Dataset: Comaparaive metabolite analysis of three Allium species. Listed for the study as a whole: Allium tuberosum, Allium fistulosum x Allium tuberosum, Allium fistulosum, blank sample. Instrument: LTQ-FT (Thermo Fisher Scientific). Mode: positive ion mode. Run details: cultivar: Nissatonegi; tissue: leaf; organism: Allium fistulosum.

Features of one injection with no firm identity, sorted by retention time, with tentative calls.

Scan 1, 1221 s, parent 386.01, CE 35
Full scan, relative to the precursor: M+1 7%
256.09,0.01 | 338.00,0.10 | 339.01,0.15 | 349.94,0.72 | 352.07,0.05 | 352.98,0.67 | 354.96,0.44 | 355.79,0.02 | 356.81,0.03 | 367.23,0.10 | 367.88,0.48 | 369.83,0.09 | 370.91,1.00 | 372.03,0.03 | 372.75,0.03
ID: Likely inorganic or metal-containing ion. Estimated probability 0.65.

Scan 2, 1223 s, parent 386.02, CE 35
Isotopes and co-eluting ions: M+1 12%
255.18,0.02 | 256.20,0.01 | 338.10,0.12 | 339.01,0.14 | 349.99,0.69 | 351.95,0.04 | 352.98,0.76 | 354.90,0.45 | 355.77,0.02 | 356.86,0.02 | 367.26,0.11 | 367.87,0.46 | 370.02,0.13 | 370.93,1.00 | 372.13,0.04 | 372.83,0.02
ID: Likely inorganic or metal-containing ion. This scan alone may not settle the call. Estimated probability 0.78.

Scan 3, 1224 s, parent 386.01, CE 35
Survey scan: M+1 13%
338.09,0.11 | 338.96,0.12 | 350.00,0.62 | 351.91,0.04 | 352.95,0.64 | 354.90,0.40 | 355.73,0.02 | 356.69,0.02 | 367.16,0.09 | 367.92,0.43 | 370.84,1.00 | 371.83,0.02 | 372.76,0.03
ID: Likely inorganic or metal-containing ion. This scan alone may not settle the call. Estimated probability 0.78.

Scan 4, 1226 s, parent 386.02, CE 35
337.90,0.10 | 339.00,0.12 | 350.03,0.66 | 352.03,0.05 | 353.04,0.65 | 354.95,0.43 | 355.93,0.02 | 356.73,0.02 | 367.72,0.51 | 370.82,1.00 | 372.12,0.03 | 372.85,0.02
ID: Likely inorganic or metal-containing ion. This scan alone may not settle the call. Estimated probability 0.78.

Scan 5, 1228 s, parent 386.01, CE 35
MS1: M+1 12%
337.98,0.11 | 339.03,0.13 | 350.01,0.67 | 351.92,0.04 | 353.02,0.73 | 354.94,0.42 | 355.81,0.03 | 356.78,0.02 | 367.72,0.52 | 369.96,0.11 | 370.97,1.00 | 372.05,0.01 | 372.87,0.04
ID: Likely inorganic or metal-containing ion. Estimated probability 0.65.

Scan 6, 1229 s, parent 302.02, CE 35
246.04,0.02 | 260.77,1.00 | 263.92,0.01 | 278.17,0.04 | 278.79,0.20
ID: Likely inorganic or metal-containing ion. Estimated probability 0.65.

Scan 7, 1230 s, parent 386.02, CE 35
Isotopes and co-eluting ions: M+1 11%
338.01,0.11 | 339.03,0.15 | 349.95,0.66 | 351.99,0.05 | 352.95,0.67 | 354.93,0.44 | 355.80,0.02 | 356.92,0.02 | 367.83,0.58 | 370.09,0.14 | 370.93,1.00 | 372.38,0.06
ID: Likely inorganic or metal-containing ion. Estimated probability 0.65.

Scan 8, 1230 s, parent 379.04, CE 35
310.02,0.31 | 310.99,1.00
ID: Likely inorganic or metal-containing ion. This scan alone may not settle the call. Estimated probability 0.78.

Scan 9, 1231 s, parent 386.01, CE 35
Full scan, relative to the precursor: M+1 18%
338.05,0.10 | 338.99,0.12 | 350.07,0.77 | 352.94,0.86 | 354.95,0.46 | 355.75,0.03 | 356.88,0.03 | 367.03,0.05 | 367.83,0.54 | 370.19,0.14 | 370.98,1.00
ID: Likely inorganic or metal-containing ion. Estimated probability 0.65.

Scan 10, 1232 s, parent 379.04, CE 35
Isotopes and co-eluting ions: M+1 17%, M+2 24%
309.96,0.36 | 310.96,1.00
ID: Likely inorganic or metal-containing ion. This scan alone may not settle the call. Estimated probability 0.78.

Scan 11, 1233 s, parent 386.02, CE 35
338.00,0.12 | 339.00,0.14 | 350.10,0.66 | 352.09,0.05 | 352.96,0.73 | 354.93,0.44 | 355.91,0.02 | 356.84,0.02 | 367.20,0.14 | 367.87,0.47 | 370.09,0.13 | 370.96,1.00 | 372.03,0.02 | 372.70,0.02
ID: Likely inorganic or metal-containing ion. This scan alone may not settle the call. Estimated probability 0.78.

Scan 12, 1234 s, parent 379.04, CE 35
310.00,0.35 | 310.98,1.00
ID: Likely inorganic or metal-containing ion. This scan alone may not settle the call. Estimated probability 0.78.

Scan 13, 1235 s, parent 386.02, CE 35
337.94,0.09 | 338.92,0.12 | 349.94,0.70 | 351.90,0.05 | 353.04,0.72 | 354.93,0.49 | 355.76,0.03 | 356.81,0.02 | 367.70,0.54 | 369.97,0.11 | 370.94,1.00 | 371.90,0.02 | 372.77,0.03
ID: Likely inorganic or metal-containing ion. Estimated probability 0.65.

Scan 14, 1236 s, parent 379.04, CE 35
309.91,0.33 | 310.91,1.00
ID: Likely inorganic or metal-containing ion. This scan alone may not settle the call. Estimated probability 0.78.

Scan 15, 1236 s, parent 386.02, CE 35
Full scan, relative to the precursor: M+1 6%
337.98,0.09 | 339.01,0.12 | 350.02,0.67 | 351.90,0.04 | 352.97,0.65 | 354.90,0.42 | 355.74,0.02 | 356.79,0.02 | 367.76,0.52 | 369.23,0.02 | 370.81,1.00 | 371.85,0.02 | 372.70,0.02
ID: Likely inorganic or metal-containing ion. Estimated probability 0.65.

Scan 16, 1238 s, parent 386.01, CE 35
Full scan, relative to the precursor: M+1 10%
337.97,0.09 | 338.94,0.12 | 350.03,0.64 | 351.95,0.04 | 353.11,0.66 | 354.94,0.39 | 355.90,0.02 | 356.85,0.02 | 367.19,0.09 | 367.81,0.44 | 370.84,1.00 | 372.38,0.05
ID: Likely inorganic or metal-containing ion. Estimated probability 0.65.

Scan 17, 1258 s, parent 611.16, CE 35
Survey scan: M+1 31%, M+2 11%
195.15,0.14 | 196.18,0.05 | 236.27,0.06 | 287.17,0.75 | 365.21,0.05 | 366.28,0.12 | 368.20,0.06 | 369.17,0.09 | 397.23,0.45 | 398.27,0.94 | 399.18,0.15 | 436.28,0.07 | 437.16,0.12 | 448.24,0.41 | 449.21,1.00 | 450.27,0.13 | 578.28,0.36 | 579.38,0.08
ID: Best ion formula, uncertain: C27H31O16+. This scan alone may not settle the call.

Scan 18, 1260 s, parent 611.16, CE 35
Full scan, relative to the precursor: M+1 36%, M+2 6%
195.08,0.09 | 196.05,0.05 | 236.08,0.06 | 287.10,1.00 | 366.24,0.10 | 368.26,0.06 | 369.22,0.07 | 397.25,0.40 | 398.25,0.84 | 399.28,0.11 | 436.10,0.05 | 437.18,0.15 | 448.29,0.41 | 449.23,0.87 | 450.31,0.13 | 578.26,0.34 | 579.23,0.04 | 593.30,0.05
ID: Best ion formula, uncertain: C27H31O16+. This scan alone may not settle the call.

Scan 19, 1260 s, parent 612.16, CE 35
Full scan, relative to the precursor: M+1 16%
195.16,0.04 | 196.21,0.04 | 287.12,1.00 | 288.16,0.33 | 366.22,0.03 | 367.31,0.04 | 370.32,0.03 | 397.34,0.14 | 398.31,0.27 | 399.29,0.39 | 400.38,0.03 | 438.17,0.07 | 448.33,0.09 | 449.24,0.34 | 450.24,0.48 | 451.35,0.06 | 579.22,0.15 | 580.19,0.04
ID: Best ion formula, uncertain: C27H31O16+. What was isolated is the M+1 isotope of that ion.

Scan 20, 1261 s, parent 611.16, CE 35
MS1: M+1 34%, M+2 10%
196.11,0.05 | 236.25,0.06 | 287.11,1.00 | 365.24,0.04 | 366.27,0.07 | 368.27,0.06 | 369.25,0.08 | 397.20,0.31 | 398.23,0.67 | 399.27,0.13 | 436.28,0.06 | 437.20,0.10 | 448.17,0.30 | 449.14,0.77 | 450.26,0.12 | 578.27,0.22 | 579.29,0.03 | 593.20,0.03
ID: Best ion formula, uncertain: C27H31O16+. This scan alone may not settle the call. Estimated probability 0.83.

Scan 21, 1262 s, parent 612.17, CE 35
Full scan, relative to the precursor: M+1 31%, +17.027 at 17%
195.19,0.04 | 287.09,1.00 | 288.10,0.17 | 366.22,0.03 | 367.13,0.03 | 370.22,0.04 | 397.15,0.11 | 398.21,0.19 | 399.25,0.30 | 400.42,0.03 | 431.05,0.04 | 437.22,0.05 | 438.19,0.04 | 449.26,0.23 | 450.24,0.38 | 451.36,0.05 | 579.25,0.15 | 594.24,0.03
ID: Best ion formula, uncertain: C27H31O16+. What was isolated is the M+1 isotope of that ion. Estimated probability 0.80.

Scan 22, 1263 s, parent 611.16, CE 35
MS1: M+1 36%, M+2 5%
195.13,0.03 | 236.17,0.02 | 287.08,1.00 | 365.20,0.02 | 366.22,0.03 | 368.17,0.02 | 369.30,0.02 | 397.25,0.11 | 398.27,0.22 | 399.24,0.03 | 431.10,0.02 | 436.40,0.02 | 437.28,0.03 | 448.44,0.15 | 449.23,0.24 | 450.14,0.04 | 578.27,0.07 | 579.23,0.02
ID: Best ion formula, uncertain: C27H31O16+. This scan alone may not settle the call. Estimated probability 0.83.

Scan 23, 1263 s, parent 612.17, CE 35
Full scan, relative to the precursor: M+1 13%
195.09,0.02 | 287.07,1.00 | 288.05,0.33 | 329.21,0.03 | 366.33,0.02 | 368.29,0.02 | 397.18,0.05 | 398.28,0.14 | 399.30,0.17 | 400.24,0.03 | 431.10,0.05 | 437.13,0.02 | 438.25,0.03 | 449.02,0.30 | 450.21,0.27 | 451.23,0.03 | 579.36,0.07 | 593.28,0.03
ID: Best ion formula, uncertain: C27H31O16+. What was isolated is the M+1 isotope of that ion. Estimated probability 0.78.

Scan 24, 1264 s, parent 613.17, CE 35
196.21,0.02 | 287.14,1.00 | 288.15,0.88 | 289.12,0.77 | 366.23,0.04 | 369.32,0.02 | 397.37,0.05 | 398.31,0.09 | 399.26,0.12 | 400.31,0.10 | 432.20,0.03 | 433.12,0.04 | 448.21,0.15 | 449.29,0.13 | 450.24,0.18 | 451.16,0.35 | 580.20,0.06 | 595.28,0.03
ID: Best ion formula, uncertain: C27H31O16+. What was isolated is the M+2 isotope of that ion. Estimated probability 0.60.

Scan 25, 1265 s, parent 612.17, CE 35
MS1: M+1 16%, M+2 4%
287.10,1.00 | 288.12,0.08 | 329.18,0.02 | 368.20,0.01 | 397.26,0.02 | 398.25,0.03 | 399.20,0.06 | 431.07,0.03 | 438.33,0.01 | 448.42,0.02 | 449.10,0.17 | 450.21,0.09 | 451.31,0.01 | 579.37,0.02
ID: Best ion formula, uncertain: C27H31O16+. What was isolated is the M+1 isotope of that ion. Estimated probability 0.81.
